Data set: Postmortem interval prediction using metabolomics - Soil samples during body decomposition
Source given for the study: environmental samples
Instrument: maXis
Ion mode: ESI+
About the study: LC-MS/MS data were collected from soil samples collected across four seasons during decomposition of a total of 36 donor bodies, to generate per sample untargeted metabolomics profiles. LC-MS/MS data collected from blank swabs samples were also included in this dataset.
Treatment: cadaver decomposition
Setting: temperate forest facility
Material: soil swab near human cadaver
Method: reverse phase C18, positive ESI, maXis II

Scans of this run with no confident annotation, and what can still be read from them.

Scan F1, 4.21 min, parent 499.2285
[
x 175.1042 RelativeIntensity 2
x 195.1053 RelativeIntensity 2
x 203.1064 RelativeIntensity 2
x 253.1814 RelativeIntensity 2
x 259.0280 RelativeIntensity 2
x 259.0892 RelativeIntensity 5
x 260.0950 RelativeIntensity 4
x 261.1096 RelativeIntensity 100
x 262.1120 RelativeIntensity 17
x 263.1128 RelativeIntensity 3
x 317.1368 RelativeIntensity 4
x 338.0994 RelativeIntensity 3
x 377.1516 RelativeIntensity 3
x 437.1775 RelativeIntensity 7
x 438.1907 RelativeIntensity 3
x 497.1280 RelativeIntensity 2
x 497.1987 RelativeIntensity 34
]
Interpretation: Best ion formula, uncertain: C26H36NaO8+.

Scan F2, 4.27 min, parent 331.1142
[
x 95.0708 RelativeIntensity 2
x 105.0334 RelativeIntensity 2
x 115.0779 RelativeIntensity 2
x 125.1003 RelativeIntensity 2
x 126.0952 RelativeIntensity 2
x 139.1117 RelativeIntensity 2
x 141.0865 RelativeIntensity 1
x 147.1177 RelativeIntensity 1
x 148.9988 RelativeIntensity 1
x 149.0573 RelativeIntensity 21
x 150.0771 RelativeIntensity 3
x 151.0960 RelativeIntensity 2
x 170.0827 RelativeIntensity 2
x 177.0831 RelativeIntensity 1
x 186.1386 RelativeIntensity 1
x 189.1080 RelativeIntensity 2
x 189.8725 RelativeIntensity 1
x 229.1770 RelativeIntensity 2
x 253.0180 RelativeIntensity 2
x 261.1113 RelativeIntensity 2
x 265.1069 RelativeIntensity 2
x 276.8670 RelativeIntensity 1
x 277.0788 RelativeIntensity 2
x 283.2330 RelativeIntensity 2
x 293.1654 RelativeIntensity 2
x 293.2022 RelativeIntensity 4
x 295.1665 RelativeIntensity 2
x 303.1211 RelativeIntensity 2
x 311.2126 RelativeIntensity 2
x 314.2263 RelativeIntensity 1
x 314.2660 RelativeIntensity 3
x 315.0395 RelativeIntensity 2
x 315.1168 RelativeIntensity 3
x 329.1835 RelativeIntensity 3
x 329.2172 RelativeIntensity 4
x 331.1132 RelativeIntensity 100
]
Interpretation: Best ion formula, uncertain: C16H20NaO6+.

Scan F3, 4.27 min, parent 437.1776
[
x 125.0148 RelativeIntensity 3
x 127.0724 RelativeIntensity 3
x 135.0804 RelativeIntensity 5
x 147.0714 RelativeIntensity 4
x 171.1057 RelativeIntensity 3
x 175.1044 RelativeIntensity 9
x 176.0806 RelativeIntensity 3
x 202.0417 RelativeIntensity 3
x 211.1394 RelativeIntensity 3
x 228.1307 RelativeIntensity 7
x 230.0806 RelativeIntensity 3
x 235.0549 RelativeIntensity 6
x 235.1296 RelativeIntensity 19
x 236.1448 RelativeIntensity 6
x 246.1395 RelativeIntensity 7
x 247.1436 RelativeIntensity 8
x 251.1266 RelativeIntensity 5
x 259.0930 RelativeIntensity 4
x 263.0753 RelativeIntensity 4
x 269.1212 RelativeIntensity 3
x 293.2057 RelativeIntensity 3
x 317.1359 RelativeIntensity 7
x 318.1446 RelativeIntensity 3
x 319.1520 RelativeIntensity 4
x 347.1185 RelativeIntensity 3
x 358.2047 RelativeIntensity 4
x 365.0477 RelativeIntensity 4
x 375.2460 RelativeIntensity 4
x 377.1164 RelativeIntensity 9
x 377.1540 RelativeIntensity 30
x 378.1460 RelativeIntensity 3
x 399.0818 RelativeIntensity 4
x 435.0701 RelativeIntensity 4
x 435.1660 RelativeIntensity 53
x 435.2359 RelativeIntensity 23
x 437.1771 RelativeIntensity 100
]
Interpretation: Best ion formula, uncertain: C20H30NaO9+.

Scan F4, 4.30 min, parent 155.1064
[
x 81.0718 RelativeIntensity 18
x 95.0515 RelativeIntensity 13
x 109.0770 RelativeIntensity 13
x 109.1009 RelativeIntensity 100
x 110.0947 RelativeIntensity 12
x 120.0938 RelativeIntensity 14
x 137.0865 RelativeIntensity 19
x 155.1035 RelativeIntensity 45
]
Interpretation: C9H15O2+; most likely C9H14O2 as [M+H]+. No structure assigned.
Structure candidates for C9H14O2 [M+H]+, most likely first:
bicyclo[2.2.2]octane-2-carboxylic acid, O=C(O)C1CC2CCC1CC2 (0.07)
7-methylbicyclo[2.2.1]heptane-7-carboxylic acid, CC1(C(=O)O)C2CCC1CC2 (0.04)
not listed (0.89)
Peak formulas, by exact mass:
m/z 109.1009 C8H13+ loss of CH2O2

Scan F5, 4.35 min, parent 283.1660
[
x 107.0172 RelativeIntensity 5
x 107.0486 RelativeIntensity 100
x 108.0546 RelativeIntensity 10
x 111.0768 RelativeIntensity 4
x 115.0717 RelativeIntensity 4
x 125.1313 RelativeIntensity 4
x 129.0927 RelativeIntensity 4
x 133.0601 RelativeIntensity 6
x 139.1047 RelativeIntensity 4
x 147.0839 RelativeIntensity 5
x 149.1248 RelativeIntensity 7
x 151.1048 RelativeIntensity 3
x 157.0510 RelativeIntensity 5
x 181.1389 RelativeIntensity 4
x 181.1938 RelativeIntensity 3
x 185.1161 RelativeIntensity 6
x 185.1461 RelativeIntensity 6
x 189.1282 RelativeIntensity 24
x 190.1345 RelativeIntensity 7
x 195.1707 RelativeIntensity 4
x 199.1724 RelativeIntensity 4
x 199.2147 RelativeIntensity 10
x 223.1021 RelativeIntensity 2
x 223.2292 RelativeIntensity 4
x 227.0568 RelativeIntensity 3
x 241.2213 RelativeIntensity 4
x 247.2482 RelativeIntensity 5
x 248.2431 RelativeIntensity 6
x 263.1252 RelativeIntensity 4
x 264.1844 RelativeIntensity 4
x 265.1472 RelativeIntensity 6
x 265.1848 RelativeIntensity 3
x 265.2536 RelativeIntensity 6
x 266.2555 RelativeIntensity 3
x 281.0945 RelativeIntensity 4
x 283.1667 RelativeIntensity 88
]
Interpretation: Best ion formula, uncertain: C19H23O2+. This scan alone may not settle the call.
Peak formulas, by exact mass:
m/z 107.0486 C7H7O+ loss of C12H16O
m/z 125.1313 C9H17+ loss of C10H6O2
m/z 189.1282 C13H17O+ loss of C6H6O
m/z 283.1667 C19H23O2+ (precursor)

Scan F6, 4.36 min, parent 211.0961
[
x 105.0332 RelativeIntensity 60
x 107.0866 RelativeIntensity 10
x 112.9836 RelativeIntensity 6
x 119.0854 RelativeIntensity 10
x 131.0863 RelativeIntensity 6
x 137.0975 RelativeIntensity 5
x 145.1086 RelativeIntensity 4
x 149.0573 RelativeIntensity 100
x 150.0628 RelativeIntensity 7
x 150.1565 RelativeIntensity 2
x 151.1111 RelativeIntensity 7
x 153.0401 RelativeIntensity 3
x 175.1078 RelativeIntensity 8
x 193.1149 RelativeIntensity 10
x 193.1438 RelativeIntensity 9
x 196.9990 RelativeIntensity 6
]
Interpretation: Best ion formula, uncertain: C11H15O4+. This scan alone may not settle the call. Much of the strong signal is not assigned to this ion.

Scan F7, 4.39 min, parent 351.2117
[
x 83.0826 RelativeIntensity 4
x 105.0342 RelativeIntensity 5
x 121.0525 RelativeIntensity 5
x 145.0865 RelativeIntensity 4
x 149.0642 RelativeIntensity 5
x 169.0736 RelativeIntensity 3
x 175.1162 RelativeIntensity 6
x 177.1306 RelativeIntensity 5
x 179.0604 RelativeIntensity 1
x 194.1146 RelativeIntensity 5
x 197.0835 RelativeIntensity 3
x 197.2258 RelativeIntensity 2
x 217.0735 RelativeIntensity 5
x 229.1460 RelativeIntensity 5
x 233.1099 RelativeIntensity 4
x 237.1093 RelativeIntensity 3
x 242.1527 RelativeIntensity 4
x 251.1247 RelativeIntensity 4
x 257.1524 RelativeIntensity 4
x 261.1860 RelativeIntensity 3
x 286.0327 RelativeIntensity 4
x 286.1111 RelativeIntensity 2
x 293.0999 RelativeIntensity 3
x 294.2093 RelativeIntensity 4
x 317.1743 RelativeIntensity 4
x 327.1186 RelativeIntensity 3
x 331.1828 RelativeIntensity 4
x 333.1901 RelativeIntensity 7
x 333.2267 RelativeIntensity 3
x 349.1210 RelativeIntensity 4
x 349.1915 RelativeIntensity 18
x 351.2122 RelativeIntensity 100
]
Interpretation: Ion formula C18H32NaO5+; adduct and structure open. This ion alone may not settle the call.

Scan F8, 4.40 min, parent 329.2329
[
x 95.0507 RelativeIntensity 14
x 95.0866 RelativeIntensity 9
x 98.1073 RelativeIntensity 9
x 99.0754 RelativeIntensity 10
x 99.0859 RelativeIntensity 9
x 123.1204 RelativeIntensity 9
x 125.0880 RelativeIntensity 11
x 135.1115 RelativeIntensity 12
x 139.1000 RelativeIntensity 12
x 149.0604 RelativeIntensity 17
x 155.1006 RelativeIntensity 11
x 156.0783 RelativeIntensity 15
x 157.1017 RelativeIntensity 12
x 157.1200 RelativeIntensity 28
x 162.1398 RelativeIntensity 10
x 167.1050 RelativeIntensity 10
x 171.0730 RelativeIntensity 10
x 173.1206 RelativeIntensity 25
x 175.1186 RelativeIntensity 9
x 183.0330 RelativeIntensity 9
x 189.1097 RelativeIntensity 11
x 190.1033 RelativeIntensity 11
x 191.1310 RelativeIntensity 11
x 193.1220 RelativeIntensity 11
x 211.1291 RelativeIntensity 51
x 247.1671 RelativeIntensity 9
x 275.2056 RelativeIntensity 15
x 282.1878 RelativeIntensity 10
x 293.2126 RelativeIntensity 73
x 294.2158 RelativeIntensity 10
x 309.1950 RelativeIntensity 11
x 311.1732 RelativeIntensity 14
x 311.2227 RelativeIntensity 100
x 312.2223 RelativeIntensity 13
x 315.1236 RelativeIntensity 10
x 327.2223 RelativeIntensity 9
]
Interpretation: Best ion formula, uncertain: C18H33O5+. This scan alone may not settle the call.

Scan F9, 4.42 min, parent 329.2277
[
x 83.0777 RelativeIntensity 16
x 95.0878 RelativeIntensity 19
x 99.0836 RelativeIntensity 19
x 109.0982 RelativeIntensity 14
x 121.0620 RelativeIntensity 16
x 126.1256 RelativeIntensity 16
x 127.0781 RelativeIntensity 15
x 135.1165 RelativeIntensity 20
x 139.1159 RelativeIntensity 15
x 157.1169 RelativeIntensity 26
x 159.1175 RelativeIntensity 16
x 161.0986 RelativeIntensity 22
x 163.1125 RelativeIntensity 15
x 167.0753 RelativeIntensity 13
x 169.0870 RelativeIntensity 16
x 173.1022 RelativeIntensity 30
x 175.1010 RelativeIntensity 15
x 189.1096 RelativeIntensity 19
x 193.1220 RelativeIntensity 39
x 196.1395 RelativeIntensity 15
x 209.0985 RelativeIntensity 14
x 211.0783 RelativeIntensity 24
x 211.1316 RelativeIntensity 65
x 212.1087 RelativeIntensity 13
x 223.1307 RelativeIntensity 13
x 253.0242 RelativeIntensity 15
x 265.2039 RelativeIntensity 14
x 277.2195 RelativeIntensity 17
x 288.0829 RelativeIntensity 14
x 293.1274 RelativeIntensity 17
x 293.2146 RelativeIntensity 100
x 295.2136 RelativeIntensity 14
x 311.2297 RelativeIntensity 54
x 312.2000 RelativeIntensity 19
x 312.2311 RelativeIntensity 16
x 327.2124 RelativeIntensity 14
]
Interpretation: Best ion formula, uncertain: C18H33O5+. This scan alone may not settle the call. Much of the strong signal is not assigned to this ion.

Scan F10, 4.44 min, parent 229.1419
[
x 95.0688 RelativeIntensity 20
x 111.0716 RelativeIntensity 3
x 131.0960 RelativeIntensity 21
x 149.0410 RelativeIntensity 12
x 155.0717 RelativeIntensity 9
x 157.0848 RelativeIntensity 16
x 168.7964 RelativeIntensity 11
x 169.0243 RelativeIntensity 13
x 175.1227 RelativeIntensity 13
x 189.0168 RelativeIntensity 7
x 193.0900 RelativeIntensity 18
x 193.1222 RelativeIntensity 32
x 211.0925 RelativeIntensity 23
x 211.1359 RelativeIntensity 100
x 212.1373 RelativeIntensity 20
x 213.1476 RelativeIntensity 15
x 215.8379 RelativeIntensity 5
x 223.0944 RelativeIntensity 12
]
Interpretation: Best ion formula, uncertain: C12H21O4+. This scan alone may not settle the call. Much of the strong signal is not assigned to this ion.

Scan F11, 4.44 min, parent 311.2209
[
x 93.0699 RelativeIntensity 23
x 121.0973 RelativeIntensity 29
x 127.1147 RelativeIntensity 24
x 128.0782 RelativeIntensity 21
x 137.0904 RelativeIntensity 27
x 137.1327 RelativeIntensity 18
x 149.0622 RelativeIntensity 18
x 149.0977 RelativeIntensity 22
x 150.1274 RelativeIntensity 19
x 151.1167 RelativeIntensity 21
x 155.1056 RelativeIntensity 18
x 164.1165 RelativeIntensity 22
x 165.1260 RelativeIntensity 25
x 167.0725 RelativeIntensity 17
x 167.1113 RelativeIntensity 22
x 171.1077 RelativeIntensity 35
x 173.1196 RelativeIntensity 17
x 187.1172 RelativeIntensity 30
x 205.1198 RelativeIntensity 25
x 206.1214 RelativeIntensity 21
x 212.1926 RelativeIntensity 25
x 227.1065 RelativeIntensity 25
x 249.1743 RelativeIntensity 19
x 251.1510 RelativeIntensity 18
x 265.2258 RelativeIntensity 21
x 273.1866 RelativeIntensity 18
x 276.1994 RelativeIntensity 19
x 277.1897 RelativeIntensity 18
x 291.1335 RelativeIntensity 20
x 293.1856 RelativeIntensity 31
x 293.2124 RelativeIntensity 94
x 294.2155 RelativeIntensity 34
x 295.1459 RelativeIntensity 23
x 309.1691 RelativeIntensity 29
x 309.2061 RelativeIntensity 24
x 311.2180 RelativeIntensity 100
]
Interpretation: Best ion formula, uncertain: C18H31O4+. Much of the strong signal is not assigned to this ion.

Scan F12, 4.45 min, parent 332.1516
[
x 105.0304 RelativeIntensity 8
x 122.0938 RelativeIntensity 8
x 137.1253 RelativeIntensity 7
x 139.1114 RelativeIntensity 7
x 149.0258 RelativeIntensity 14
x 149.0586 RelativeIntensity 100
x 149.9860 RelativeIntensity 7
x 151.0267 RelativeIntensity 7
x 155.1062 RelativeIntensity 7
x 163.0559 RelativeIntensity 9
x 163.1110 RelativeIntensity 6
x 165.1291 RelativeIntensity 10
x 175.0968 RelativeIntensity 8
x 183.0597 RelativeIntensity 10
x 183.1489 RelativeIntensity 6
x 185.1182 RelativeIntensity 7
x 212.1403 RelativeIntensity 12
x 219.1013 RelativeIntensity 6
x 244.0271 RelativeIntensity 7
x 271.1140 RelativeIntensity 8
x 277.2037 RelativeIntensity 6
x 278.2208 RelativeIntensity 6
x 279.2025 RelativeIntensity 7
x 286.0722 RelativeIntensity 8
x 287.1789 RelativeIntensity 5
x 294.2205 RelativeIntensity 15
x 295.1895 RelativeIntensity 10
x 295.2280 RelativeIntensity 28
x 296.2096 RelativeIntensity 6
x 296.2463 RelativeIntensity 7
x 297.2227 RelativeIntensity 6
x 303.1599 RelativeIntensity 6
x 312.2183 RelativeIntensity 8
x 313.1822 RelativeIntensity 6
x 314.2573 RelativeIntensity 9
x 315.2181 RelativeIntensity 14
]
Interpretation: Best ion formula, uncertain: C18H22NO5+. This scan alone may not settle the call.
Peak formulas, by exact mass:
m/z 139.1114 C9H15O+ loss of C9H7NO4
m/z 149.0586 C9H9O2+ loss of C9H13NO3
m/z 155.1062 C9H15O2+ loss of C9H7NO3
m/z 163.0559 C13H7+ loss of C5H15NO5
m/z 163.1110 C11H15O+ loss of C7H7NO4
m/z 165.1291 C11H17O+ loss of C7H5NO4
m/z 175.0968 C8H15O4+ loss of C10H7NO
m/z 185.1182 C10H17O3+ loss of C8H5NO2
m/z 219.1013 C13H15O3+ loss of C5H7NO2

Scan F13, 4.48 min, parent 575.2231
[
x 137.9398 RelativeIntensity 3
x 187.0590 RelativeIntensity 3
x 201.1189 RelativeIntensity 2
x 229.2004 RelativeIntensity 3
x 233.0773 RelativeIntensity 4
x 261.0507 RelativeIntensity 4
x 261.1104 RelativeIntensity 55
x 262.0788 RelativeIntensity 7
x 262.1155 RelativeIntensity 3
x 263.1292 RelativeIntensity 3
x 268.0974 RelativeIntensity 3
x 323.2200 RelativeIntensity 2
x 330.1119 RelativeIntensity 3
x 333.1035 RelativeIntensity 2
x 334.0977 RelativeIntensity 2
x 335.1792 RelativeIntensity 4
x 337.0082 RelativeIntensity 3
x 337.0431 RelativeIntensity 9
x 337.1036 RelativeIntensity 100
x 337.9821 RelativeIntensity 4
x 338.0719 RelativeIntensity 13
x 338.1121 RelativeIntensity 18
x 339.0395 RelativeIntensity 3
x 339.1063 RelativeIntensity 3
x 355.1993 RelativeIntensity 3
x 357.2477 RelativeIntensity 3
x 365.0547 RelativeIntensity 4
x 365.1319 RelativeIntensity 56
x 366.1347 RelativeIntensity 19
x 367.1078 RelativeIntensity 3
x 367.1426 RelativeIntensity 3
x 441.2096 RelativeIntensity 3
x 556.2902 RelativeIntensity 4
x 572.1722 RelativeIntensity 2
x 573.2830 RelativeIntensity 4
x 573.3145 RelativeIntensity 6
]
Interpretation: C31H36NaO9+; most likely C31H36O9 as [M+Na]+. No structure assigned.
Peak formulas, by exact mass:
m/z 233.0773 C11H14NaO4+
m/z 261.0507 C15H10NaO3+
m/z 365.1319 C20H22NaO5+

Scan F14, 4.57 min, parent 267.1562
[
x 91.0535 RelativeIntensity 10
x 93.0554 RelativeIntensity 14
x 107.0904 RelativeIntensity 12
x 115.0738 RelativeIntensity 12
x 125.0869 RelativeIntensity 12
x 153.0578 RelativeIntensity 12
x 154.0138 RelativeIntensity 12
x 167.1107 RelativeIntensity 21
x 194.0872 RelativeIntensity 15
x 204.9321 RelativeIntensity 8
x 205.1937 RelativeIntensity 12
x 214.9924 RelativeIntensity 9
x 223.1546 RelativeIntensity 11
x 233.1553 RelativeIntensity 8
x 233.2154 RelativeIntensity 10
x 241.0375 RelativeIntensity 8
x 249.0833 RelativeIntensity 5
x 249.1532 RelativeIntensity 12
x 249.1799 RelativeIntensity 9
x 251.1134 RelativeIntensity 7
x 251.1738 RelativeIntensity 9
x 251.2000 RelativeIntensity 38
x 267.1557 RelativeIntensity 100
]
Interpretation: Best ion formula, uncertain: C15H23O4+. This scan alone may not settle the call.

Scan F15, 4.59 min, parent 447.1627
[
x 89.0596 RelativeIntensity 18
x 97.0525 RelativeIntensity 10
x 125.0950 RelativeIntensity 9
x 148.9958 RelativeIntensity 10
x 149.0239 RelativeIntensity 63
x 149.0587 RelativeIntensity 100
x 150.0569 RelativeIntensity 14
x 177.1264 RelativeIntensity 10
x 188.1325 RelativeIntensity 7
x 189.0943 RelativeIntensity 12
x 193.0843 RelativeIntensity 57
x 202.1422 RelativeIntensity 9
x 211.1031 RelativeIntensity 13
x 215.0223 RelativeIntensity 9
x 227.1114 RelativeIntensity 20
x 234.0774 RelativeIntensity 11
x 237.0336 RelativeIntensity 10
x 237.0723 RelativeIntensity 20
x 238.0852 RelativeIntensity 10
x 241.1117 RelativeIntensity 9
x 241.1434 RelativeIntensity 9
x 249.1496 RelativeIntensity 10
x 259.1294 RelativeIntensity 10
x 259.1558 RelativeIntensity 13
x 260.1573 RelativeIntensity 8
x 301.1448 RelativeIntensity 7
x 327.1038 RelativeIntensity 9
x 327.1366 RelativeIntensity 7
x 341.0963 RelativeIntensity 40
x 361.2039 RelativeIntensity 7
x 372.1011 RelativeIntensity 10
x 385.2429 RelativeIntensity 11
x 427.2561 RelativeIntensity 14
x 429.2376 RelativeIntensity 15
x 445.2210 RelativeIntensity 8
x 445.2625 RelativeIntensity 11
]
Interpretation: C23H27O9+; most likely C23H26O9 as [M+H]+. No structure assigned. Likely class: Benzene and substituted derivatives. This scan alone may not settle the call.
Structure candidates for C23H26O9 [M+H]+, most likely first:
O=C(OCCOCCOC(=O)c1ccccc1C(=O)OCCOCCO)c1ccccc1 (in silico) (0.20)
not listed (0.80)
Peak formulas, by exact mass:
m/z 89.0596 C4H9O2+
m/z 125.0950 C8H13O+
m/z 149.0239 C8H5O3+
m/z 149.0587 C9H9O2+
m/z 177.1264 C12H17O+
m/z 193.0843 C11H13O3+
m/z 227.1114 C8H19O7+
m/z 241.1434 C13H21O4+
m/z 249.1496 C15H21O3+ loss of C8H6O6
m/z 301.1448 C18H21O4+ loss of C5H6O5

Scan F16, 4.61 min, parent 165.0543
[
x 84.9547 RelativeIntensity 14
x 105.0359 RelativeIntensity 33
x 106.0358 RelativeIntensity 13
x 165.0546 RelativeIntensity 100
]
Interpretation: Best ion formula, uncertain: C9H9O3+.
